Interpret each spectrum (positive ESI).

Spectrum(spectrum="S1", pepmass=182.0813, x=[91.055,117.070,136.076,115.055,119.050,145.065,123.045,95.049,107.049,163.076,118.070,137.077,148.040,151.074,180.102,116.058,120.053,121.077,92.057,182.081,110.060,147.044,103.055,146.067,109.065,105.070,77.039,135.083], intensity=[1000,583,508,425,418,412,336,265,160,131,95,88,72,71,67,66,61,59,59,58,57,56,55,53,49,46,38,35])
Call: [M+H]+ of C9H11NO3; a weak lead is Tyrosine, NC(Cc1ccc(O)cc1)C(=O)O or something close to it. RT = 0.4 min.
Ranked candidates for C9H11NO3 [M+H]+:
- Tyrosine, NC(Cc1ccc(O)cc1)C(=O)O, p=0.49
- not listed, p=0.51
Peak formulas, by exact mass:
- 182.081 C9H12NO3+ (precursor)
- 148.040 C8H6NO2+
- 147.044 C9H7O2+
- 136.076 C8H10NO+
- 123.045 C7H7O2+
- 119.050 C8H7O+
- 110.060 C6H8NO+
- 109.065 C7H9O+
- 107.049 C7H7O+
- 105.070 C8H9+
- 103.055 C8H7+
- 95.049 C6H7O+
- 91.055 C7H7+

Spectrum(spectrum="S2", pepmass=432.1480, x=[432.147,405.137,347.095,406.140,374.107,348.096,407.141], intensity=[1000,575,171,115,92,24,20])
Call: Likely formula C16H27NO11 ([M+Na]+, ion C16H27NNaO11+). RT = 0.4 min.
Ranked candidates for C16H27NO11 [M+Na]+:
- Linustatin, CC(C)(C#N)OC1OC(COC2OC(CO)C(O)C(O)C2O)C(O)C(O)C1O, p=0.20
- not listed, p=0.80
Peak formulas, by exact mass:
- 432.147 C16H27NNaO11+ (precursor)
- 405.137 C15H26NaO11+
- 374.107 C13H21NNaO10+

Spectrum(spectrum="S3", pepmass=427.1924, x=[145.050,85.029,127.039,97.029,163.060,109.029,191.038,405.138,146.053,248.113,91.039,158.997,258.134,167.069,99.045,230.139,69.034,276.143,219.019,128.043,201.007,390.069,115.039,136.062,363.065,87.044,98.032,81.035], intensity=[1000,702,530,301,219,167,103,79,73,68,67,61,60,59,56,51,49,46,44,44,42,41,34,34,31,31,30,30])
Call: [M+NH4]+ of C16H27NO11; a weak lead is Linustatin, CC(C)(C#N)OC1OC(COC2OC(CO)C(O)C(O)C2O)C(O)C(O)C1O or something close to it. RT = 0.5 min.
Ranked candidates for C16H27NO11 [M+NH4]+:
- Linustatin, CC(C)(C#N)OC1OC(COC2OC(CO)C(O)C(O)C2O)C(O)C(O)C1O, p=0.41
- CC(C)(C#N)OC1OC(CO)C(OC2OC(CO)C(O)C(O)C2O)C(O)C1O (in silico), p=0.03
- not listed, p=0.56
Peak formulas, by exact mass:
- 258.134 C12H20NO5+
- 230.139 C11H20NO4+
- 163.060 C6H11O5+
- 145.050 C6H9O4+
- 127.039 C6H7O3+
- 109.029 C6H5O2+
- 99.045 C5H7O2+
- 97.029 C5H5O2+
- 91.039 C3H7O3+
- 85.029 C4H5O2+
- 69.034 C4H5O+

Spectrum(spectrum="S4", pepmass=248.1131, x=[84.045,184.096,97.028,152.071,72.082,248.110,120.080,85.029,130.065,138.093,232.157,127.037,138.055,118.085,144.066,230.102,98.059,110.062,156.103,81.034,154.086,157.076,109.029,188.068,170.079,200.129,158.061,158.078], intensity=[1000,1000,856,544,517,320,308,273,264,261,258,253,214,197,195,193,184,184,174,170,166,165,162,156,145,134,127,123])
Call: Ion formula probably C10H18NO6+. This spectrum alone may not be enough to confirm it. RT = 0.5 min.
Ranked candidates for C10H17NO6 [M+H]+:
- 2-[(3-hydroxy-3-methylbutanoyl)amino]pentanedioic acid, CC(C)(O)CC(=O)NC(CCC(=O)O)C(=O)O, p=0.10
- not listed, p=0.90
Peak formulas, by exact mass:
- 158.061 C10H8NO+
- 156.103 C8H14NO2+
- 154.086 C8H12NO2+
- 152.071 C8H10NO2+
- 144.066 C6H10NO3+
- 138.055 C7H8NO2+
- 130.065 C9H8N+
- 120.080 C8H10N+
- 109.029 C6H5O2+
- 97.028 C5H5O2+
- 85.029 C4H5O2+
- 84.045 C4H6NO+
- 81.034 C5H5O+
- 72.082 C4H10N+

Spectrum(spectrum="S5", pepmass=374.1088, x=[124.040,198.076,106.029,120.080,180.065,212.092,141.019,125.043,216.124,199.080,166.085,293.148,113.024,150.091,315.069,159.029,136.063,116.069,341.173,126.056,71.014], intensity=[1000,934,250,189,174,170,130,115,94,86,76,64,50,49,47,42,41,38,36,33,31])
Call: Likely formula C15H19NO10 ([M+H]+, ion C15H20NO10+). A better scan would help confirm this. RT = 0.6 min.
Ranked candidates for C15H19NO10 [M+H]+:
- O=C(OCC(O)COC1OC(C(=O)O)C(O)C(O)C1O)c1cccnc1 (in silico), p=0.13
- O=C(OCC(CO)OC1OC(C(=O)O)C(O)C(O)C1O)c1cccnc1 (in silico), p=0.06
- not listed, p=0.81
Peak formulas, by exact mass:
- 212.092 C10H14NO4+
- 180.065 C9H10NO3+
- 159.029 C6H7O5+
- 150.091 C9H12NO+
- 141.019 C6H5O4+
- 124.040 C6H6NO2+
- 120.080 C8H10N+
- 113.024 C5H5O3+
- 106.029 C6H4NO+

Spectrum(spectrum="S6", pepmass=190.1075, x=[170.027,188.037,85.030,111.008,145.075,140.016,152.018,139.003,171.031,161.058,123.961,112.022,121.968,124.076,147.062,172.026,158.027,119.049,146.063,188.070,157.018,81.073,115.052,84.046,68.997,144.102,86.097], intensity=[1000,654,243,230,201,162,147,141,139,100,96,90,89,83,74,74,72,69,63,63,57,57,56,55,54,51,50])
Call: Ion formula probably C8H16NO4+. Much of the strong signal is not assigned to this ion. RT = 0.6 min

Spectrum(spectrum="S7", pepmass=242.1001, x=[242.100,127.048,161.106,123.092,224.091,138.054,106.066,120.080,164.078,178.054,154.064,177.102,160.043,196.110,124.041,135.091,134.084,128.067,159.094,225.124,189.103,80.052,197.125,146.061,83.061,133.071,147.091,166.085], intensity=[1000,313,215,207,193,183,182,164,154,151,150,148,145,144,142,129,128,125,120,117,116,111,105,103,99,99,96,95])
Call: Composition C9H17NNaO5+; not identified further. Another ion of the same compound would help confirm this. RT = 0.7 min

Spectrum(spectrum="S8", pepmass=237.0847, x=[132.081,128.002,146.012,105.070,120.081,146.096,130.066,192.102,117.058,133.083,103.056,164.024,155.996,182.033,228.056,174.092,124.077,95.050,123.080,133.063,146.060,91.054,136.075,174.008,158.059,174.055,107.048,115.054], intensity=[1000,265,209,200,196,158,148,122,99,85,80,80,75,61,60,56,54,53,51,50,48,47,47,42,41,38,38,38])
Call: Ion formula probably C9H14N2NaO4+. Another ion of the same compound would help confirm this. Much of the strong signal is not assigned to this ion. RT = 0.7 min

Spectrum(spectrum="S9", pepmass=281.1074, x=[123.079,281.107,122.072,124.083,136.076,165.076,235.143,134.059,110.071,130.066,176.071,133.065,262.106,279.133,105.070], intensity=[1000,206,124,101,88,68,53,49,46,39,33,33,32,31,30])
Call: Tentatively Cc1ncc(Cn2c(C)c(CCO)sc2=O)c(N)n1 (C12H16N4O2S, [M+H]+). RT = 0.8 min.
Ranked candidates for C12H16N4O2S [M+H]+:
- Cc1ncc(Cn2c(C)c(CCO)sc2=O)c(N)n1, p=0.60
- not listed, p=0.40
Peak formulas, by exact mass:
- 281.107 C12H17N4O2S+ (precursor)
- 136.076 C8H10NO+
- 123.079 C6H9N3+•
- 122.072 C6H8N3+
- 110.071 C5H8N3+

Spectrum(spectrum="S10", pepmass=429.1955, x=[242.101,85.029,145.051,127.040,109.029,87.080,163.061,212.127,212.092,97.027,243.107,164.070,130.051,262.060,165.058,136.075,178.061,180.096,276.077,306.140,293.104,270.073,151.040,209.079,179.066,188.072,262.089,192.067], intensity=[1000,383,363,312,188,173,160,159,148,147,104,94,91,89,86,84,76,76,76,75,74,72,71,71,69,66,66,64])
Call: Low-mass fragments fit 163.061 C6H11O5+, 130.051 C5H8NO3+, 109.029 C6H5O2+, 87.080 C5H11O+, 85.029 C4H5O2+. Possible markers: 163.061 (hexose oxonium). RT = 0.8 min

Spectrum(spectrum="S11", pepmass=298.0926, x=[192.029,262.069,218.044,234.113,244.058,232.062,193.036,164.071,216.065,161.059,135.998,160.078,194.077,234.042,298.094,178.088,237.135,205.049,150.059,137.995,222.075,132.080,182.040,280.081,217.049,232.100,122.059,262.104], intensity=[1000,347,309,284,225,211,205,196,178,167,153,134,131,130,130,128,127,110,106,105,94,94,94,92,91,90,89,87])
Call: Ion formula probably C13H16NO7+. RT = 0.8 min

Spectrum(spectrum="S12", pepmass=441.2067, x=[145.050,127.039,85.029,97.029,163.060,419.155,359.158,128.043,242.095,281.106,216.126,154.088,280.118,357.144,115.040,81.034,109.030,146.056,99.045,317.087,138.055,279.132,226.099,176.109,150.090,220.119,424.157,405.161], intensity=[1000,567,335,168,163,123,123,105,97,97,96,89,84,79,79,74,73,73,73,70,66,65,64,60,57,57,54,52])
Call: Likely formula C17H29NO11 ([M+NH4]+, ion C17H33N2O11+). A better scan would help confirm this. RT = 0.8 min.
Ranked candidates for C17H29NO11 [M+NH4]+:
- Neolinustatin, CCC(C)(C#N)OC1OC(COC2OC(CO)C(O)C(O)C2O)C(O)C(O)C1O, p=0.14
- not listed, p=0.86
Peak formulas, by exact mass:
- 359.158 C16H25NO8+•
- 280.118 C14H18NO5+
- 220.119 C9H18NO5+
- 163.060 C6H11O5+
- 145.050 C6H9O4+
- 138.055 C7H8NO2+
- 127.039 C6H7O3+
- 115.040 C5H7O3+
- 99.045 C5H7O2+
- 97.029 C5H5O2+
- 85.029 C4H5O2+
- 81.034 C5H5O+

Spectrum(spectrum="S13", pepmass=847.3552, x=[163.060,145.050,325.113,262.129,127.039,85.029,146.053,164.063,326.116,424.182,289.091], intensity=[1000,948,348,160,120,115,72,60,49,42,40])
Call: Ion formula probably C34H59N2O22+. Another ion of the same compound would help confirm this. RT = 0.9 min.
Peak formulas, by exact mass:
- 424.182 C17H30NO11+
- 262.129 C11H20NO6+
- 163.060 C6H11O5+
- 145.050 C6H9O4+
- 127.039 C6H7O3+
- 85.029 C4H5O2+

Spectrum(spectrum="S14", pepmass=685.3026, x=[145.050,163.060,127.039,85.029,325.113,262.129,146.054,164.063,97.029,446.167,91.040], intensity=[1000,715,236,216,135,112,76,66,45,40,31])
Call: Low-mass fragments fit 163.060 C6H11O5+, 145.050 C6H9O4+, 127.039 C6H7O3+, 85.029 C4H5O2+. Possible markers: 163.060 (hexose oxonium). RT = 0.9 min

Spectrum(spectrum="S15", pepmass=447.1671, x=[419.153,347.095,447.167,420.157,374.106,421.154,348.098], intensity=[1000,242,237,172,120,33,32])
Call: Likely formula C17H29NO11 ([M+Na]+, ion C17H29NNaO11+). What was isolated is the M+1 isotope of that ion. RT = 1.0 min

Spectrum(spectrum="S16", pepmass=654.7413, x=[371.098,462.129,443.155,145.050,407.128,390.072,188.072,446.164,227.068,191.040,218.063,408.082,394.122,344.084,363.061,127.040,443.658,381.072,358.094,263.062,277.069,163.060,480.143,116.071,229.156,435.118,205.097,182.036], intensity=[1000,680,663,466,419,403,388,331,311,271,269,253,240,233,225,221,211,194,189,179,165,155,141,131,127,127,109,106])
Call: Low-mass fragments fit 163.060 C6H11O5+, 116.071 C5H10NO2+. Possible markers: 163.060 (hexose oxonium). RT = 1.0 min

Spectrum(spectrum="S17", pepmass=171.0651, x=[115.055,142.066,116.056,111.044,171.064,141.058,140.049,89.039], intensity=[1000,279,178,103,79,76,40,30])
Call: Neutral losses: C2H4O2 to 111.044. Low-mass fragments fit 111.044 C6H7O2+. RT = 1.1 min

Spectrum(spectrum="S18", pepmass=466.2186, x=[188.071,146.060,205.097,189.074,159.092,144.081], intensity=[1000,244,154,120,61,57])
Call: Low-mass fragments fit 159.092 C10H11N2+, 144.081 C10H10N+. Candidate ion formulas, none certain: C22H32N3O8+ (score 0.41, explains 80%). RT = 1.1 min

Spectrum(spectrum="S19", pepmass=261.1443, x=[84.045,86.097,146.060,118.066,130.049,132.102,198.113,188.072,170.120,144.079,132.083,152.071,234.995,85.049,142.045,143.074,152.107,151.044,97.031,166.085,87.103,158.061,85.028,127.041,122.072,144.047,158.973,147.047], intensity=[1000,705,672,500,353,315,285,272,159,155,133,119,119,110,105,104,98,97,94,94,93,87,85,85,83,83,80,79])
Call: [M+H]+ of C11H20N2O5; probably gamma-Glutamylleucine, CC(C)CC(NC(=O)CCC(N)C(=O)O)C(=O)O or a near isomer. A better scan would help confirm this. RT = 1.1 min.
Ranked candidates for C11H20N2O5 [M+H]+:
- gamma-Glutamylleucine, CC(C)CC(NC(=O)CCC(N)C(=O)O)C(=O)O, p=0.39
- gamma-Glu-Ile, CCC(C)C(NC(=O)CCC(N)C(=O)O)C(=O)O, p=0.04
- CC(C)CC(NC(CCC(N)=O)C(=O)O)C(=O)O, p=0.03
- not listed, p=0.54
Peak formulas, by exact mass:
- 198.113 C10H16NO3+
- 158.061 C10H8NO+
- 152.107 C9H14NO+
- 152.071 C8H10NO2+
- 146.060 C9H8NO+
- 132.102 C6H14NO2+
- 130.049 C5H8NO3+
- 118.066 C8H8N+
- 86.097 C5H12N+
- 85.028 C4H5O2+
- 84.045 C4H6NO+

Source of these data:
Organism listed for the study: Rhinoceros
Instrument: maXis
Preparation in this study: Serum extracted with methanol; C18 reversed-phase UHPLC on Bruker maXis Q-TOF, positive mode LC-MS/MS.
Study design: Serum metabolomes of three rhinoceros species (black, greater one-horned, southern white) were profiled by untargeted LC-MS/MS. Serum was analysed undigested and after in vitro digestion, with blanks, pools and standards as controls.
Dataset: SD Zoo - Rhino serum - 2020
